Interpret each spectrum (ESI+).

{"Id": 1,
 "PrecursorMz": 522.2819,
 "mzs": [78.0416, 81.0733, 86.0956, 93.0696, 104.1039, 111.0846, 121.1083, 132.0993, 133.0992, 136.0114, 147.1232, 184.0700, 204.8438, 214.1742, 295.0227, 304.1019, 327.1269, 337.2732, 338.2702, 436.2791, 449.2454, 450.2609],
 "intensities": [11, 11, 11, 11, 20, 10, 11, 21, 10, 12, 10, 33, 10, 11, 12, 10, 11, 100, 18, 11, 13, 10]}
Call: Best ion formula, uncertain: C24H45NO9P+. This scan alone may not settle the call. RT = 6.4 min

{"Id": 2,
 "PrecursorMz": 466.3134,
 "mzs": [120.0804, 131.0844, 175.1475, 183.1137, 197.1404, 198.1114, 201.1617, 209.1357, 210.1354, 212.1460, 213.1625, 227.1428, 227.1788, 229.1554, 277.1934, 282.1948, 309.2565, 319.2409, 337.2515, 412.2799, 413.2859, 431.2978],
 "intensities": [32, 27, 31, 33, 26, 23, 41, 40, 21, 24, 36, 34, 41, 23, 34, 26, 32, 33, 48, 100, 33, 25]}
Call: Best ion formula, uncertain: C26H44NO6+. This spectrum alone may not be enough to confirm it. RT = 5.1 min

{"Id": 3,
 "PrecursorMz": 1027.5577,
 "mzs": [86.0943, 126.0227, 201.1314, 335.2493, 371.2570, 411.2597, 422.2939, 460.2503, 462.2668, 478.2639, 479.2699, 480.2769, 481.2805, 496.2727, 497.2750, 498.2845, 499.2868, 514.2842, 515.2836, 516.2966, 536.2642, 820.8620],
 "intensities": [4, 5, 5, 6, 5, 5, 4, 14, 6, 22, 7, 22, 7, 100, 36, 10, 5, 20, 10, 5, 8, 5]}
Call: Best ion formula, uncertain: C52H87N2O14S2+. This ion alone may not settle the call. RT = 4.5 min.
Annotated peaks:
  126.0227: C2H8NO3S+
  201.1314: C11H21OS+
  335.2493: C23H31N2+
  371.2570: C24H35O3+
  422.2939: C21H44NO5S+
  462.2668: C26H40NO4S+
  496.2727: C26H42NO6S+

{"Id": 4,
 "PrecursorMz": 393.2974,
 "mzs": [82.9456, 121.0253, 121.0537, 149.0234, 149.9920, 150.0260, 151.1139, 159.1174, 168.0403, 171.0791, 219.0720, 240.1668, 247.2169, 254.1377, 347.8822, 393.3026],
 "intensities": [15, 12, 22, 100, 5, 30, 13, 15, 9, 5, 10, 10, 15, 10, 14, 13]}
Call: Fragments with one fitting formula: 168.0403 C6H6N3O3+, 159.1174 C12H15+. No confident formula. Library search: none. RT = 9.9 min

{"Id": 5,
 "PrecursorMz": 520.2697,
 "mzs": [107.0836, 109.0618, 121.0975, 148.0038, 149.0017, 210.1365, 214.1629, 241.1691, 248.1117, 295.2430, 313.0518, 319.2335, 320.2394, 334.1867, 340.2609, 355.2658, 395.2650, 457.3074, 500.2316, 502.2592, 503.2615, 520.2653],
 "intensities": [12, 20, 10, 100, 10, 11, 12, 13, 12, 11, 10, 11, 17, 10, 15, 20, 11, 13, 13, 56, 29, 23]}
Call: C26H43NNaO6S+; most likely C26H43NO6S as [M+Na]+. No structure assigned. RT = 5.0 min.
Annotated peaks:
  109.0618: C5H10NaO+
  214.1629: C12H24NS+
  248.1117: C10H18NO6+
  319.2335: C20H33NS+•
  340.2609: C21H35NNaO+
  502.2592: C26H41NNaO5S+ loss of H2O
  520.2653: C26H43NNaO6S+ (precursor)

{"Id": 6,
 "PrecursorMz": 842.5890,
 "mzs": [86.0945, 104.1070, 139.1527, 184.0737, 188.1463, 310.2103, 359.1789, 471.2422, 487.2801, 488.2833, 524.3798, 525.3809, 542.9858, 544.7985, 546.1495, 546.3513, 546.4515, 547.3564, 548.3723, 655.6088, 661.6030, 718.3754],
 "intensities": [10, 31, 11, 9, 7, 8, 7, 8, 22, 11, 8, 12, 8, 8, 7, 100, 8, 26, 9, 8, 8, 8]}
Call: Best ion formula, uncertain: C46H85NO10P+. Likely class: Glycerophospholipids. RT = 7.5 min.
Annotated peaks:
  104.1070: C5H14NO+
  184.0737: C5H15NO4P+
  359.1789: C28H23+
  487.2801: C25H44O7P+
  525.3809: C30H53O7+
  546.4515: C34H60NO4+
  548.3723: C28H55NO7P+

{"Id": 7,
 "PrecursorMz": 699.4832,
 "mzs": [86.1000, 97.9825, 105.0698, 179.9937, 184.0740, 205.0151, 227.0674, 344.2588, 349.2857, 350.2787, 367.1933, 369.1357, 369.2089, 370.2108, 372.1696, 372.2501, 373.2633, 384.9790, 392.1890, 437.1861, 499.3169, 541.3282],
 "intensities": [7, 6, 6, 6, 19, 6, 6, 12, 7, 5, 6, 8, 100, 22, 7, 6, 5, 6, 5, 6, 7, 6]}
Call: Fragments with one fitting formula: 105.0698 C8H9+. Formula candidates: C34H73N2O8P2+, score 0.34. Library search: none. RT = 8.4 min

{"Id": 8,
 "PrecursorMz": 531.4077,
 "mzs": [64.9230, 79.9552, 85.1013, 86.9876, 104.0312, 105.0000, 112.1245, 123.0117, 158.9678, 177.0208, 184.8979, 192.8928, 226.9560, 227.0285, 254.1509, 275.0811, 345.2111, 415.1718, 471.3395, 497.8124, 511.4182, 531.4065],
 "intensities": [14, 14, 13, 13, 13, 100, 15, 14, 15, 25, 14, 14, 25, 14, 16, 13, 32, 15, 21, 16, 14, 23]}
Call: C30H59O5S+; most likely C30H58O5S as [M+H]+. No structure assigned. Some main peaks are unassigned, so the spectrum may be mixed. RT = 11.0 min

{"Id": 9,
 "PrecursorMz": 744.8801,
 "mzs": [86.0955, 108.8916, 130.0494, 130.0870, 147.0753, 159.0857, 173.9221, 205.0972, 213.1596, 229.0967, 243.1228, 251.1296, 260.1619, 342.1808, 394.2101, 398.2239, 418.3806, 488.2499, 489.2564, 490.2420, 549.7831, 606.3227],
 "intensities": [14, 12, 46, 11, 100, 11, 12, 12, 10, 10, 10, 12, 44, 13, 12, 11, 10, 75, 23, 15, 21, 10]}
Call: Fragments with one fitting formula: 130.0870 C6H12NO2+, 130.0494 C5H8NO3+. No confident formula. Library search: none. RT = 4.8 min

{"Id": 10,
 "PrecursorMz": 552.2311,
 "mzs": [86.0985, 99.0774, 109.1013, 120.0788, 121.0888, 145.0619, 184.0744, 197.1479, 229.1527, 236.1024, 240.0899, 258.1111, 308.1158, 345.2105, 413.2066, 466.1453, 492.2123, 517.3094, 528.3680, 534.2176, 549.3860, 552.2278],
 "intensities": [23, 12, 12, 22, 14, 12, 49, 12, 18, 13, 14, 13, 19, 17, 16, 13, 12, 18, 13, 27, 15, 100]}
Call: Precursor loses C2H4O2 to 492.2123. Fragments with one fitting formula: 109.1013 C8H13+. No confident formula. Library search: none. RT = 4.6 min

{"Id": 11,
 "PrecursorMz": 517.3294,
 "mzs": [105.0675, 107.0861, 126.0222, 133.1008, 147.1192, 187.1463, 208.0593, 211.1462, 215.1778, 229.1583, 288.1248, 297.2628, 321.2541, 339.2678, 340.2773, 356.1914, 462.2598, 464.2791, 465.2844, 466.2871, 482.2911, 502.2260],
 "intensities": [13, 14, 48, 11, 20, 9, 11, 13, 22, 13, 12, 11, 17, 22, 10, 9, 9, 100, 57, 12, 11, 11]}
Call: The ion is C26H49N2O6S+. RT = 5.3 min

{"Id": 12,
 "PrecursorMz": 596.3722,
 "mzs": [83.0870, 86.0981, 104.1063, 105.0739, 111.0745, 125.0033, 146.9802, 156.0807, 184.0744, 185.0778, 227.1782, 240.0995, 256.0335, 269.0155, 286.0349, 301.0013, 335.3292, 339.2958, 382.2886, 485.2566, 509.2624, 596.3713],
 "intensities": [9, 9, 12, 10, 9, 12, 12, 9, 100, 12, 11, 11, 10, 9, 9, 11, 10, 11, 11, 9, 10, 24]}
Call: Best ion formula, uncertain: C32H55NO7P+. RT = 7.0 min

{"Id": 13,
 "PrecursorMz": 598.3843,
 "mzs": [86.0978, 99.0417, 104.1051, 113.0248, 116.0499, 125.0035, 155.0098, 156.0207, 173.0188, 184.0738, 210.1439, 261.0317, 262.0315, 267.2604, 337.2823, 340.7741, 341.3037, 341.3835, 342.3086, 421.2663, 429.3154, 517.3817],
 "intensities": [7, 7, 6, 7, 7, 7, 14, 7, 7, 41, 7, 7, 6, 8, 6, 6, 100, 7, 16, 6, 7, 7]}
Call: Best ion formula, uncertain: C32H57NO7P+. Likely class: Glycerophospholipids. This scan alone may not settle the call. RT = 7.3 min.
Annotated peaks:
  116.0499: C8H6N+
  155.0098: C3H8O5P+
  184.0738: C5H15NO4P+
  261.0317: C13H10O4P+
  341.3037: C21H41O3+
  429.3154: C31H41O+

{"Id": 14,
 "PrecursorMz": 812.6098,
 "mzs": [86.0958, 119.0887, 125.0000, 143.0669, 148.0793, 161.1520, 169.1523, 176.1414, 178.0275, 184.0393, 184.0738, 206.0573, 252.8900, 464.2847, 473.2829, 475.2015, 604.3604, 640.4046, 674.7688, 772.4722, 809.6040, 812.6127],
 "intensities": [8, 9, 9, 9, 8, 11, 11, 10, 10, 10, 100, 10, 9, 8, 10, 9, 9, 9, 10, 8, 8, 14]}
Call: Best ion formula, uncertain: C44H88NNaO8P+. This ion alone may not settle the call. RT = 9.6 min.
Annotated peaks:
  86.0958: C5H12N+
  143.0669: C5H12NaO3+
  176.1414: C10H19NNa+
  184.0393: C11H6NO2+
  812.6127: C44H88NNaO8P+ (precursor)

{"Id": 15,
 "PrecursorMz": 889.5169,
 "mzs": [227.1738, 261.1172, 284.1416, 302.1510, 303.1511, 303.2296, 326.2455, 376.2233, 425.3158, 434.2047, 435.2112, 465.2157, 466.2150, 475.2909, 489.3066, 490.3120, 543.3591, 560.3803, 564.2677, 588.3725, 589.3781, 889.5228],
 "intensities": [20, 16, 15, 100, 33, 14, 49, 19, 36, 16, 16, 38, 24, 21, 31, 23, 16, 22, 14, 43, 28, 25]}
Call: Best ion formula, uncertain: C47H69N8O9+. RT = 4.6 min.
Candidates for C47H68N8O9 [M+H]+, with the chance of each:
  CC(C)CC(N)C(=O)NC(CC(C)C)C(=O)NC(C(=O)NC(C(=O)NC(Cc1ccc(O)cc1)C(=O)N1CCCC1C(=O)NC(Cc1c[nH]c2ccccc12)C(=O)O)C(C)C)C(C)C 0.31
  other 0.69
Annotated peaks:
  261.1172: C7H15N7O4+•
  284.1416: C18H20O3+•
  303.2296: C16H27N6+
  425.3158: C27H41N2O2+
  889.5228: C47H69N8O9+ (precursor)

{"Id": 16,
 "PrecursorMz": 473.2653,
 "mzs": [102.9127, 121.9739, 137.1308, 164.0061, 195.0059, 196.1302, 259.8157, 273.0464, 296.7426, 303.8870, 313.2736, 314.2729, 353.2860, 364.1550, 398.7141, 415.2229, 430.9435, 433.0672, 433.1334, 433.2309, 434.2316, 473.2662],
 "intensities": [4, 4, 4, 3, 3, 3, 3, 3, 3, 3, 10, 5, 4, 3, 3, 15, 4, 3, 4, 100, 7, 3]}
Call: Best ion formula, uncertain: C29H38NaO4+. RT = 6.8 min

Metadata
Source: Mus musculus
Instrument: maXis
Extract: methanol-water (7:3)
Material: duodenum tissue
Method: C18 reverse phase, ESI positive, maXis impact HD
Genotype: specific pathogen free
Dataset: GF vs. SPF Mouse Duodenum
Accession: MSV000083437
